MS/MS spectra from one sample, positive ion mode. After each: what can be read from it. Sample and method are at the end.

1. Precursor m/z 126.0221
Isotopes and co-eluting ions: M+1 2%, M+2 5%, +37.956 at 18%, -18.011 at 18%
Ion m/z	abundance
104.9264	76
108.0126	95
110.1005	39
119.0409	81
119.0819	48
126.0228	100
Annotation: Best ion formula, uncertain: C2H8NO3S+. Retention time: 513 s. CE 15.

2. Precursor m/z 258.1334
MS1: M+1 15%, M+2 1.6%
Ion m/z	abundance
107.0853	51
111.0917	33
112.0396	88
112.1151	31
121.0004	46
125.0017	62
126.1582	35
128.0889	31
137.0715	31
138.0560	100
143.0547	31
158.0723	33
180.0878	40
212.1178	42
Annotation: Best ion formula, uncertain: C12H20NO5+. Another ion of the same compound would help confirm this. Much of the strong signal is not assigned to this ion. Retention time: 515 s. CE 15.

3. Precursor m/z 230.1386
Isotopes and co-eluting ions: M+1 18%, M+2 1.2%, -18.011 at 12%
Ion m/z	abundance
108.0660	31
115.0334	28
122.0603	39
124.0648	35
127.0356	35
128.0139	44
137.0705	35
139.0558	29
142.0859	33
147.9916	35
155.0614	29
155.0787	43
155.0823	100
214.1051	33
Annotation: Low-mass fragments fit 108.0660 C3H10NO3+. No confident formula. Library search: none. Retention time: 515 s. CE 15.

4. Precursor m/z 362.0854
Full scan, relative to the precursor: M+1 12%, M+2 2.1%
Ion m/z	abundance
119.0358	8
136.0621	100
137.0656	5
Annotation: Likely formula C11H16N5O7P ([M+H]+, ion C11H17N5O7P+). Confidence 0.74. Retention time: 517 s. CE 15.
Peak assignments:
119.0358 C5H3N4+
136.0621 C5H6N5+
Candidates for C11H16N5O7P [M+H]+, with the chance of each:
COP(=O)(O)OCC1OC(n2cnc3c(N)ncnc32)C(O)C1O, p=0.07
2'-O-methyladenosine 5'-monophosphate, COC1C(O)C(COP(=O)(O)O)OC1n1cnc2c(N)ncnc21, p=0.06
Nc1ncnc2c1ncn2C1OC(C(O)CP(=O)(O)O)C(O)C1O, p=0.03
something else, p=0.84

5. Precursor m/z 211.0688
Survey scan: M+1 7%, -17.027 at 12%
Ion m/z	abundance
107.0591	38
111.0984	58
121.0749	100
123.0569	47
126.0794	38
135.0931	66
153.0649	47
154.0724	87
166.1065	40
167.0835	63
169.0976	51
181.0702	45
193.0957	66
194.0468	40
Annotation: No confident formula. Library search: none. Retention time: 518 s. CE 15.

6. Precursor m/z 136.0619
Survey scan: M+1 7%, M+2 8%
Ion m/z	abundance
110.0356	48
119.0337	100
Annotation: The ion is C5H6N5+. A better scan would help confirm this. Retention time: 520 s. CE 15.

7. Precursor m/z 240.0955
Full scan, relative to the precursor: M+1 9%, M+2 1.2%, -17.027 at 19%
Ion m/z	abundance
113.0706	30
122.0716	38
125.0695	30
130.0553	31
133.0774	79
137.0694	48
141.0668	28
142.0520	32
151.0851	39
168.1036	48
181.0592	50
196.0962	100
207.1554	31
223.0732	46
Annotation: Low-mass fragments fit 113.0706 C5H9N2O+. No confident formula. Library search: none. Retention time: 527 s. CE 15.

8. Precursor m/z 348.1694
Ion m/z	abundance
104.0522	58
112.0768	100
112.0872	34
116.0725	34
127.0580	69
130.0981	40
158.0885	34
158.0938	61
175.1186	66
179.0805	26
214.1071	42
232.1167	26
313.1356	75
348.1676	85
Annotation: No confident formula. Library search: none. Retention time: 528 s. CE 15.

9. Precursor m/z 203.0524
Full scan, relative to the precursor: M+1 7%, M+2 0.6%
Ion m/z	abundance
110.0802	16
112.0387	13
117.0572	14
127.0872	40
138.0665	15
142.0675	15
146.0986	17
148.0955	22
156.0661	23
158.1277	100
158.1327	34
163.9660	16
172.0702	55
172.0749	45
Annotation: Low-mass fragments fit 112.0387 C5H6NO2+. No confident formula. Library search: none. Retention time: 528 s. CE 15.

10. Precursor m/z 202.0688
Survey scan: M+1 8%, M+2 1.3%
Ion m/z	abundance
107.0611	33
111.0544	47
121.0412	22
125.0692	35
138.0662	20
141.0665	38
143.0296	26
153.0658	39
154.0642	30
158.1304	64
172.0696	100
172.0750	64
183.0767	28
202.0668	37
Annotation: Low-mass fragments fit 138.0662 C6H8N3O+. No confident formula. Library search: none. Retention time: 531 s. CE 15.

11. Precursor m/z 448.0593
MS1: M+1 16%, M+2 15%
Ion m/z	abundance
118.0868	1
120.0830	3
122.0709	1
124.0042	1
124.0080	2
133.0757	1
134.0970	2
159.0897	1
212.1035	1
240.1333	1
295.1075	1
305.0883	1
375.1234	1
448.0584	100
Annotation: Low-mass fragments fit 134.0970 C9H12N+, 133.0757 C8H9N2+, 122.0709 C6H8N3+, 118.0868 C5H12NO2+. No confident formula. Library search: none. Retention time: 531 s. CE 15.

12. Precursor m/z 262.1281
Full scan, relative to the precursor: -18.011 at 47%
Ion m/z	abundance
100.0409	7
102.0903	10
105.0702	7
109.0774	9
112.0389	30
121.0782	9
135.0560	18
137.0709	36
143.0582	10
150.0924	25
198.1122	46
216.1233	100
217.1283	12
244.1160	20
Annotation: Best ion formula, uncertain: C11H20NO6+. Another ion of the same compound would help confirm this. Confidence 0.77. Retention time: 532 s. CE 15.
Peak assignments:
105.0702 C8H9+
112.0389 C5H6NO2+
150.0924 C9H12NO+
198.1122 C10H16NO3+ (loss of CH2O2 + H2O)
216.1233 C10H18NO4+ (loss of CH2O2)

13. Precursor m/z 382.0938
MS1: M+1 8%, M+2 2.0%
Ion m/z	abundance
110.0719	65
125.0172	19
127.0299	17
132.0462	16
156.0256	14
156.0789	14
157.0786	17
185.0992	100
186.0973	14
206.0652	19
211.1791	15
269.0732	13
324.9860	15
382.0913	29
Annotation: No confident formula. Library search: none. Retention time: 533 s. CE 15.

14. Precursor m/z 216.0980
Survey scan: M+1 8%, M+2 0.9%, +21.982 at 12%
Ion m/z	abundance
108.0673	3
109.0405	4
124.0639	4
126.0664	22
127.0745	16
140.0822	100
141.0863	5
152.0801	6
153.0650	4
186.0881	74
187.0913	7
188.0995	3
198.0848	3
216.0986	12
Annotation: Best ion formula, uncertain: C8H14N3O4+. The call may need more than this one scan. Confidence 0.62. Retention time: 535 s. CE 15.
Peak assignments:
126.0664 C5H8N3O+ (loss of C3H6O3)
140.0822 C6H10N3O+ (loss of C2H4O3)
153.0650 C7H9N2O2+ (loss of CH5NO2)
186.0881 C7H12N3O3+ (loss of CH2O)
216.0986 C8H14N3O4+ (precursor)

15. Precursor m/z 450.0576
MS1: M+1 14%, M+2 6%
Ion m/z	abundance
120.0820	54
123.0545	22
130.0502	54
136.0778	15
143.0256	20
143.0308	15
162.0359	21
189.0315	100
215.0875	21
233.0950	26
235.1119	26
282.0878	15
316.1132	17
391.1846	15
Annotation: Low-mass fragments fit 130.0502 C5H8NO3+. No confident formula. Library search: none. Retention time: 536 s. CE 15.

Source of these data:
Acquired on: Waters SYNAPT G2-S
